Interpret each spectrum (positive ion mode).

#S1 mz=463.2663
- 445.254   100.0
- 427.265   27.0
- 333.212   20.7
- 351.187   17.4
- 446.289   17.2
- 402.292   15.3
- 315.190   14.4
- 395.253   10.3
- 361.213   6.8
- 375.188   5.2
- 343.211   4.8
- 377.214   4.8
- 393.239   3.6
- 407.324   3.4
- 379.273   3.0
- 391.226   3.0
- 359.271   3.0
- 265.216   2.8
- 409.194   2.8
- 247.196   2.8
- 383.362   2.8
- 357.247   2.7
Ion formula probably C26H39O7+. A better scan would help confirm this. RT = 4.9 min

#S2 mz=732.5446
- 117.091   100.0 (C6H13O2+)
- 175.132   36.7 (C9H19O3+)
- 672.338   28.8
- 115.075   23.2 (C6H11O2+)
- 233.174   10.5 (C12H25O4+)
- 99.080   5.9 (C6H11O+)
- 157.122   5.7 (C9H17O2+)
- 97.064   2.8
- 101.096   2.5
[M+NH4]+ of C36H74O13, probably PPG (12), CC(O)COC(C)COC(C)COC(C)COC(C)COC(C)COC(C)COC(C)COC(C)COC(C)COC(C)COC(C)CO. Class: Organooxygen compounds. RT = 4.6 min.
Ranked candidates for C36H74O13 [M+NH4]+: PPG (12), CC(O)COC(C)COC(C)COC(C)COC(C)COC(C)COC(C)COC(C)COC(C)COC(C)COC(C)COC(C)CO 0.88 | not listed 0.12

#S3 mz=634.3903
- 408.223   100.0 (C19H30N5O5+)
- 168.076   95.6 (C7H10N3O2+)
- 309.155   87.8 (C14H21N4O4+)
- 422.239   69.7 (C20H32N5O5+)
- 281.160   58.3 (C13H21N4O3+)
- 521.307   49.9 (C25H41N6O6+ (C6H11NO lost))
- 295.139   45.7 (C13H19N4O4+)
- 227.175   31.6 (C12H23N2O2+)
- 404.229   24.9 (C20H30N5O4+)
- 493.313   23.7
- 436.218   22.5 (C20H30N5O6+ (C11H22N2O lost))
- 634.392   21.7 (precursor)
- 390.213   21.4 (C19H28N5O4+)
- 213.159   19.0 (C11H21N2O2+)
- 267.145   18.3 (C12H19N4O3+)
- 199.180   16.8 (C11H23N2O+)
- 236.139   16.6 (C12H18N3O2+)
- 110.071   15.3 (C5H8N3+)
- 326.243   14.8 (C17H32N3O3+)
- 450.234   14.0 (C21H32N5O6+ (C10H20N2O lost))
- 535.323   12.5 (C26H43N6O6+ (C5H9NO lost))
- 476.285   12.2 (C24H38N5O5+ (C7H14N2O2 lost))
Ion C31H52N7O7+, likely [M+H]+ of C31H51N7O7; structure open. RT = 4.5 min

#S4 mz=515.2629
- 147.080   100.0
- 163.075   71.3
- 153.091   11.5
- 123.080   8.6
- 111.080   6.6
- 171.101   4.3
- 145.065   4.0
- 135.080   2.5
Candidate ion formulas, none certain: C29H39O8+ 0.70. Assuming C29H39O8+: fragment formulas: 171.101 C9H15O3+, 163.075 C10H11O2+, 153.091 C9H13O2+, 147.080 C10H11O+, 145.065 C10H9O+, 123.080 C8H11O+, 111.080 C7H11O+. RT = 4.1 min

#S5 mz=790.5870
- 117.091   100.0 (C6H13O2+)
- 175.132   30.2 (C9H19O3+)
- 115.075   20.6 (C6H11O2+)
- 233.175   10.9 (C12H25O4+)
- 99.080   6.0 (C6H11O+)
- 318.179   5.5
- 465.250   4.3
- 101.095   4.2 (C6H13O+)
- 126.091   4.1
- 157.122   3.5
- 97.064   3.3
- 417.245   3.0
- 431.262   2.0
[M+NH4]+ of C39H80O14, probably CC(O)COC(C)COC(C)COC(C)COC(C)COC(C)COC(C)COC(C)COC(C)COC(C)COC(C)COC(C)COC(C)CO. Class: Organooxygen compounds. RT = 4.9 min.
Ranked candidates for C39H80O14 [M+NH4]+: CC(O)COC(C)COC(C)COC(C)COC(C)COC(C)COC(C)COC(C)COC(C)COC(C)COC(C)COC(C)COC(C)CO 0.74 | not listed 0.26

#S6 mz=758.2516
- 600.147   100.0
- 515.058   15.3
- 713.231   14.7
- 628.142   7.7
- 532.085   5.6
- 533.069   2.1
Precursor loses CH3NO to 713.231. Candidate ion formulas, none certain: C39H40N3O13+ 0.10. RT = 5.0 min

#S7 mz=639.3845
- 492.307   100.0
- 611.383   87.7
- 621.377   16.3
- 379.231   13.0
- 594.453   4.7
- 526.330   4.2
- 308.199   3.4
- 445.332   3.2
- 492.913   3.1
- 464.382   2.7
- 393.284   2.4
Ion formula probably C34H51N6O6+. A better scan would help confirm this. RT = 4.1 min

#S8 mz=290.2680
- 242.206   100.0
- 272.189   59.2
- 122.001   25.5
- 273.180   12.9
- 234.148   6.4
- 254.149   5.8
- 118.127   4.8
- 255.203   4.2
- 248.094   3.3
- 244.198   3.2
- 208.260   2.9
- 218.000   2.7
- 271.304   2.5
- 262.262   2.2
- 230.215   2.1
Ion formula probably C16H36NO3+. A better scan would help confirm this. Much of the strong signal is not assigned to this ion. RT = 5.0 min

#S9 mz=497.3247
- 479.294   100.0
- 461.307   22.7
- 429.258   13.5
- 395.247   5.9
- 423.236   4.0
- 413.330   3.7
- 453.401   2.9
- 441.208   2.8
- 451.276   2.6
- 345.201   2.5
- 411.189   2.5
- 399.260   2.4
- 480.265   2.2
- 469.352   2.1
Ion formula C31H45O5+; adduct and structure open. A better scan would help confirm this. Much of the strong signal is not assigned to this ion. RT = 4.3 min

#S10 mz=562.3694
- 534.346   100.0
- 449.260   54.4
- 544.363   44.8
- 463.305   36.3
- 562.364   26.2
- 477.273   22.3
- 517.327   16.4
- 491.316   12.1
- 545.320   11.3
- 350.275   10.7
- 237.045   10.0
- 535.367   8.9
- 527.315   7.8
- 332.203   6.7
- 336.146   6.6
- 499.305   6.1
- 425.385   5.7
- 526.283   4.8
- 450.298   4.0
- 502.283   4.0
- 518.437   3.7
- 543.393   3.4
Ion formula probably C28H48N7O5+. A better scan would help confirm this. RT = 4.1 min

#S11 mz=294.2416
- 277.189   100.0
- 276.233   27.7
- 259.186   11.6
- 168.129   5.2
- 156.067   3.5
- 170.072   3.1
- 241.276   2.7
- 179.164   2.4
Ion formula C18H32NO2+; adduct and structure open. A better scan would help confirm this. Much of the strong signal is not assigned to this ion. RT = 4.1 min

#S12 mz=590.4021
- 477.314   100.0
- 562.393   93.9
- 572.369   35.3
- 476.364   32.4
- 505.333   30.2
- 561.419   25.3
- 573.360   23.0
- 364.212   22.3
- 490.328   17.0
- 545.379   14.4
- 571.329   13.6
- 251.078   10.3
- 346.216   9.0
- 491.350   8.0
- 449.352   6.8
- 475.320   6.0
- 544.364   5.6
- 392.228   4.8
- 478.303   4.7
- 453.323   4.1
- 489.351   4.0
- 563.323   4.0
Ion formula C30H52N7O5+; adduct and structure open. A better scan would help confirm this. RT = 4.7 min

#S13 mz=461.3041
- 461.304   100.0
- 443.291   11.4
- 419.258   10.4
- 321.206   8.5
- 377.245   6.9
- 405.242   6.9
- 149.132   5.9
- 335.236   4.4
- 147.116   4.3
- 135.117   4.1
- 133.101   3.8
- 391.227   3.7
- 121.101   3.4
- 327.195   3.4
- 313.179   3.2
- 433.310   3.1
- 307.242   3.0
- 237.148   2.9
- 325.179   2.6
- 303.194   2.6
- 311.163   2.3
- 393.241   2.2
Precursor loses CO to 433.310, C3H6 to 419.258, C4H8 to 405.242, C5H8 to 393.241. Low-mass fragments fit 149.132 C11H17+, 147.116 C11H15+, 135.117 C10H15+, 133.101 C10H13+, 121.101 C9H13+. RT = 4.1 min

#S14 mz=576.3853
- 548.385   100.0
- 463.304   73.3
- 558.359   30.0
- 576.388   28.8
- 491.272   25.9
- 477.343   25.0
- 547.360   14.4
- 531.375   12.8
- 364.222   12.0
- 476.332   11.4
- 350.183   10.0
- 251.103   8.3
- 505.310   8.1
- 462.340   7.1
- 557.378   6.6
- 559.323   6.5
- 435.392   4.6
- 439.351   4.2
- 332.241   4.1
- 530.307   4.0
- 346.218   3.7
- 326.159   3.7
Ion formula probably C29H50N7O5+. A better scan would help confirm this. RT = 4.1 min

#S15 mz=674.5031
- 117.091   100.0 (C6H13O2+)
- 614.332   69.1
- 175.132   35.0 (C9H19O3+)
- 115.075   20.3 (C6H11O2+)
- 233.174   9.0 (C12H25O4+)
- 99.080   5.6 (C6H11O+)
- 157.122   5.3 (C9H17O2+)
- 97.064   2.5
- 101.095   2.2
Tentatively PPG (11), CC(O)COC(C)COC(C)COC(C)COC(C)COC(C)COC(C)COC(C)COC(C)COC(C)COC(C)CO (C33H68O12, [M+NH4]+). Class: Organooxygen compounds. RT = 4.2 min.
Ranked candidates for C33H68O12 [M+NH4]+: PPG (11), CC(O)COC(C)COC(C)COC(C)COC(C)COC(C)COC(C)COC(C)COC(C)COC(C)COC(C)CO 0.68 | not listed 0.32

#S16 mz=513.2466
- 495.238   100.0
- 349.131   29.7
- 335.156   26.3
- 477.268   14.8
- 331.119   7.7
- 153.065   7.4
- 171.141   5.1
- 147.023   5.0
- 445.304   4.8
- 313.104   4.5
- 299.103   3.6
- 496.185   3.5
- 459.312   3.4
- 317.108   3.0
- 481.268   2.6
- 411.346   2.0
Precursor loses H2O to 495.238. RT = 4.3 min

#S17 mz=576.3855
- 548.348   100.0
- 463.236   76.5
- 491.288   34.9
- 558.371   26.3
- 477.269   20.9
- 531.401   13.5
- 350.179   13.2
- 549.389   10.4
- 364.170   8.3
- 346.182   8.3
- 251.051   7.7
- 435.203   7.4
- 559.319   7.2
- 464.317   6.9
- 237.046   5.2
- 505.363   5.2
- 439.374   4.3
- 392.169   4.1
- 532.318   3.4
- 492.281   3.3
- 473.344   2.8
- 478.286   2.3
Ion formula probably C29H50N7O5+. A better scan would help confirm this. Much of the strong signal is not assigned to this ion. RT = 4.4 min

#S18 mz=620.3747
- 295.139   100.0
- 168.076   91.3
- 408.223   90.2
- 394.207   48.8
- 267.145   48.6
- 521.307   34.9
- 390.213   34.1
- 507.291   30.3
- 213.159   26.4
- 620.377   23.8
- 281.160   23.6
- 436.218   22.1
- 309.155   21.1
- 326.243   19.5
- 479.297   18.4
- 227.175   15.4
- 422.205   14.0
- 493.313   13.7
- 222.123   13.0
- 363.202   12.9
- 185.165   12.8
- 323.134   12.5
Not annotated. RT = 4.3 min

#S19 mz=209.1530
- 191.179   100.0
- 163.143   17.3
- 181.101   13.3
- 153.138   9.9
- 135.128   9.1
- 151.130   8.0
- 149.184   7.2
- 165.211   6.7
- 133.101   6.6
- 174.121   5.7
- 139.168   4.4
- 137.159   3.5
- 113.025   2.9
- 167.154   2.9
Low-mass fragments fit 153.138 C9H17N2+, 133.101 C10H13+. RT = 4.9 min

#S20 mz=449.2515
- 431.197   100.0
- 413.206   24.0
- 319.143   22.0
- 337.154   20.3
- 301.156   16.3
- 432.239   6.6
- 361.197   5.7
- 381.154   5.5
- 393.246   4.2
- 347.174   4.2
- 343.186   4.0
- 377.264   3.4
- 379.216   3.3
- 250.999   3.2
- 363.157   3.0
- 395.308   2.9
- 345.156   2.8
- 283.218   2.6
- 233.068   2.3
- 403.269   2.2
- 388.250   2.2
Ion formula C25H37O7+; adduct and structure open. A better scan would help confirm this. Much of the strong signal is not assigned to this ion. RT = 4.5 min

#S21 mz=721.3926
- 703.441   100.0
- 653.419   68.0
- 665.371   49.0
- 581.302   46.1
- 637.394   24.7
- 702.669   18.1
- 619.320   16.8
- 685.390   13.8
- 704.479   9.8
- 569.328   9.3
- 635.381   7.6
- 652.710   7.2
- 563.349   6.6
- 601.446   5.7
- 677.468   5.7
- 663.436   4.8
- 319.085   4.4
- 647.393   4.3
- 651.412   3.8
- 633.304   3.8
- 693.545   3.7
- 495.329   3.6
Ion formula probably C43H53N4O6+. A better scan would help confirm this. Much of the strong signal is not assigned to this ion. RT = 4.9 min

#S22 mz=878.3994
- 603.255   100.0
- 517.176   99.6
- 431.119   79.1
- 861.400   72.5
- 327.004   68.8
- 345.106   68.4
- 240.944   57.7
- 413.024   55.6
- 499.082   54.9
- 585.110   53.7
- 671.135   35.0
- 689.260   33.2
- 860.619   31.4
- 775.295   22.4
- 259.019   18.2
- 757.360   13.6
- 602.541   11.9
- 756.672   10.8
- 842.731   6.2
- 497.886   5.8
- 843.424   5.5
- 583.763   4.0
Ion formula probably C40H64NO20+. This ion alone may not settle the call. RT = 4.2 min

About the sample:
Source given for the study: soil microbial community
Mass spectrometer: LTQ Orbitrap Velos Pro
Study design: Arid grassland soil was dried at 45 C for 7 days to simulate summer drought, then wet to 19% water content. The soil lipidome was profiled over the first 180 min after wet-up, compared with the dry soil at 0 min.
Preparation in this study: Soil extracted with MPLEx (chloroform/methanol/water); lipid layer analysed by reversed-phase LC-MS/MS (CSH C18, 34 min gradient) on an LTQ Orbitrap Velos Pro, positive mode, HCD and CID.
Material: arid grassland soil
Treatment: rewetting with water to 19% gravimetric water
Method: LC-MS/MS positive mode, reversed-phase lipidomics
Time: 10 min after wet-up
Study: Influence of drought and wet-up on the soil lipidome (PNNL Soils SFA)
